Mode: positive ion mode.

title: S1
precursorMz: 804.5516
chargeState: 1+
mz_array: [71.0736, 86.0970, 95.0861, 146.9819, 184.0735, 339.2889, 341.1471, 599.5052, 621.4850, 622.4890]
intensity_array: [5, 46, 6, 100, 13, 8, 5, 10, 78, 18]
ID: Tentatively the lipid PC 36:4 (C44H80NO8P, [M+Na]+). Observed at 66.4 min.
Peak formulas, by exact mass: 86.0970 C5H12N+ | 95.0861 C7H11+ | 146.9819 C2H5NaO4P+ | 339.2889 C19H40NaO3+ | 621.4850 C39H66NaO4+

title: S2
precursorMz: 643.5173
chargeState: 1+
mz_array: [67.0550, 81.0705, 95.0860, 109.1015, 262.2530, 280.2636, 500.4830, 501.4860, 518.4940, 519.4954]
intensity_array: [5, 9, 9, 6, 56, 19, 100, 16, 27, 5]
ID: [M+H]+ of C36H71N2O5P; a weak lead is CCCCCCCCCC=CCCC=CC(O)C(COP(=O)(O)CCN)NC(=O)CCCCCCCCCCCCCCC or something close to it. Likely class: Sphingolipids. Observed at 66.5 min.
Peak formulas, by exact mass: 67.0550 C5H7+ | 81.0705 C6H9+ | 95.0860 C7H11+ | 109.1015 C8H13+ | 262.2530 C18H32N+ | 280.2636 C18H34NO+ | 500.4830 C34H62NO+ | 518.4940 C34H64NO2+
Chance of each structure for C36H71N2O5P [M+H]+: CCCCCCCCCC=CCCC=CC(O)C(COP(=O)(O)CCN)NC(=O)CCCCCCCCCCCCCCC, p=28% | not listed, p=72%

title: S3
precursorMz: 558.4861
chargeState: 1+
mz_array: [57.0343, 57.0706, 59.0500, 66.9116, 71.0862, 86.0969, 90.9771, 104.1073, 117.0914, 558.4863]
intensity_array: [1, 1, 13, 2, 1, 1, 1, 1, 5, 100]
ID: By mass alone: 117.0914 C6H13O2+, 104.1073 C5H14NO+, 86.0969 C5H12N+, 57.0343 C3H5O+. Observed at 66.7 min.

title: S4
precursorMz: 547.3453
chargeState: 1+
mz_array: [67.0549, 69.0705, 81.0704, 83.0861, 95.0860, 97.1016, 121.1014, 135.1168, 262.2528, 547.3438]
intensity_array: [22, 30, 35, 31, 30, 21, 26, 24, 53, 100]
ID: By mass alone: 135.1168 C10H15+, 121.1014 C9H13+, 97.1016 C7H13+, 95.0860 C7H11+, 83.0861 C6H11+, 81.0704 C6H9+, 69.0705 C5H9+, 67.0549 C5H7+. Observed at 66.5 min.

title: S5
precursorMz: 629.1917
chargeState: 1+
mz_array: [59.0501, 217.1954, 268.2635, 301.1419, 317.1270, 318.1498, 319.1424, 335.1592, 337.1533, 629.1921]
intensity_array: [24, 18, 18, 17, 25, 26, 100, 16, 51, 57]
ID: No annotation. Observed at 66.7 min.

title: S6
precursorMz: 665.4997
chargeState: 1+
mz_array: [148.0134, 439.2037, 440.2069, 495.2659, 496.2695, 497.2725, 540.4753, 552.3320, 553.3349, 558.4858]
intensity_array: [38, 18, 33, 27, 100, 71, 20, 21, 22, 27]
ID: The ion is C36H71N2NaO5P+. This ion alone may not settle the call. Some main peaks are unassigned, so the spectrum may be mixed. Observed at 66.4 min.

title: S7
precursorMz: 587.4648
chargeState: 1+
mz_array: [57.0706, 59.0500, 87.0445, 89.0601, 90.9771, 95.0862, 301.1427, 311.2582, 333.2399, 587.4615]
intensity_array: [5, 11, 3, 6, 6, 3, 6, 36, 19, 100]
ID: By mass alone: 95.0862 C7H11+, 89.0601 C4H9O2+, 87.0445 C4H7O2+, 57.0706 C4H9+. Observed at 66.6 min.

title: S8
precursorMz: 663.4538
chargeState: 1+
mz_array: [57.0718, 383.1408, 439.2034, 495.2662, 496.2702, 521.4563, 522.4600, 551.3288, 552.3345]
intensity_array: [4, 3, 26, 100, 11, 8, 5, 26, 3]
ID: [M+H]+ of C42H63O4P, probably Tris(2,4-di-tert-butylphenyl)phosphate, CC(C)(C)c1ccc(OP(=O)(Oc2ccc(C(C)(C)C)cc2C(C)(C)C)Oc2ccc(C(C)(C)C)cc2C(C)(C)C)c(C(C)(C)C)c1. Likely class: Organic phosphoric acids and derivatives. Observed at 66.4 min.
Peak formulas, by exact mass: 439.2034 C26H32O4P+ | 495.2662 C30H40O4P+ | 551.3288 C34H48O4P+
Chance of each structure for C42H63O4P [M+H]+: Tris(2,4-di-tert-butylphenyl)phosphate, CC(C)(C)c1ccc(OP(=O)(Oc2ccc(C(C)(C)C)cc2C(C)(C)C)Oc2ccc(C(C)(C)C)cc2C(C)(C)C)c(C(C)(C)C)c1, p=81% | not listed, p=19%

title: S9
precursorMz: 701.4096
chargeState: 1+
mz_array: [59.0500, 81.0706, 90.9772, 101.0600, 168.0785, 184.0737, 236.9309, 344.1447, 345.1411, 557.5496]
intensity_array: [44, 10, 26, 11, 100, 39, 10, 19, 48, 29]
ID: By mass alone: 101.0600 C5H9O2+, 81.0706 C6H9+, 59.0500 C3H7O+. Observed at 66.4 min.

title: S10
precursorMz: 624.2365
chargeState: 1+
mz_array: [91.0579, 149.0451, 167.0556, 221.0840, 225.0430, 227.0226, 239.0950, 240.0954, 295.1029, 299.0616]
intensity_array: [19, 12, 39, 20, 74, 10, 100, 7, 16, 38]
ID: Reads as siloxane background ion. Observed at 66.7 min.

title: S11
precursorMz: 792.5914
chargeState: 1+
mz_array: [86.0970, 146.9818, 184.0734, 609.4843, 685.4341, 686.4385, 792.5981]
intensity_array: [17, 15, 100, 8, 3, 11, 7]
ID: Likely the lipid PC O-38:6 (C46H82NO7P, [M+H]+). A better scan would help confirm this. Observed at 66.6 min.
Peak formulas, by exact mass: 86.0970 C5H12N+ | 184.0734 C5H15NO4P+ | 792.5981 C46H83NO7P+ precursor

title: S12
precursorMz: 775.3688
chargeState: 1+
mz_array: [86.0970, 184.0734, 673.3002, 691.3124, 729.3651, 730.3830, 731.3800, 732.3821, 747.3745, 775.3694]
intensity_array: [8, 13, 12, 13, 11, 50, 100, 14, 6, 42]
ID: Losses from the precursor: CO2 to 731.3800, CH2O2 to 729.3651. By mass alone: 86.0970 C5H12N+. Observed at 66.5 min.

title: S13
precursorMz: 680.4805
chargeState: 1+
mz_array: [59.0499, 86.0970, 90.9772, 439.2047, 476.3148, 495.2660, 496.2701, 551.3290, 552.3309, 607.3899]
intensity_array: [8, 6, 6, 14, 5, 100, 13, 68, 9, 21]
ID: Tentatively Tris(2,4-di-tert-butylphenyl)phosphate, CC(C)(C)c1ccc(OP(=O)(Oc2ccc(C(C)(C)C)cc2C(C)(C)C)Oc2ccc(C(C)(C)C)cc2C(C)(C)C)c(C(C)(C)C)c1 (C42H63O4P, [M+NH4]+). Likely class: Organic phosphoric acids and derivatives. Observed at 66.4 min.
Peak formulas, by exact mass: 59.0499 C3H7O+ | 439.2047 C26H32O4P+ | 495.2660 C30H40O4P+ | 551.3290 C34H48O4P+
Chance of each structure for C42H63O4P [M+NH4]+: Tris(2,4-di-tert-butylphenyl)phosphate, CC(C)(C)c1ccc(OP(=O)(Oc2ccc(C(C)(C)C)cc2C(C)(C)C)Oc2ccc(C(C)(C)C)cc2C(C)(C)C)c(C(C)(C)C)c1, p=61% | not listed, p=39%

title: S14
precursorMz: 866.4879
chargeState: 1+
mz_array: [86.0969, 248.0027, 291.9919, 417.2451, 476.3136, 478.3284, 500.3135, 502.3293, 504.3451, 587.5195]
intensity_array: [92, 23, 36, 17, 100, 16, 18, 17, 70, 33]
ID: By mass alone: 86.0969 C5H12N+. Observed at 66.4 min.

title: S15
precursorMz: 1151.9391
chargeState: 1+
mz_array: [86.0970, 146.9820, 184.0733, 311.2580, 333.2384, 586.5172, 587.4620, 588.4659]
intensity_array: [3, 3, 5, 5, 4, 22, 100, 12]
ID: The ion is C70H128NaO10+. This ion alone may not settle the call. Some main peaks are unassigned, so the spectrum may be mixed. Observed at 66.7 min.

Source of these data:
Source: Bathymodiolus puteoserpentis
Mass spectrometer: Q Exactive
Preparation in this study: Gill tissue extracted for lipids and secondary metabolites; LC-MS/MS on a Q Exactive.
Run details: material: gill tissue
Dataset: Bathymodiolus comp
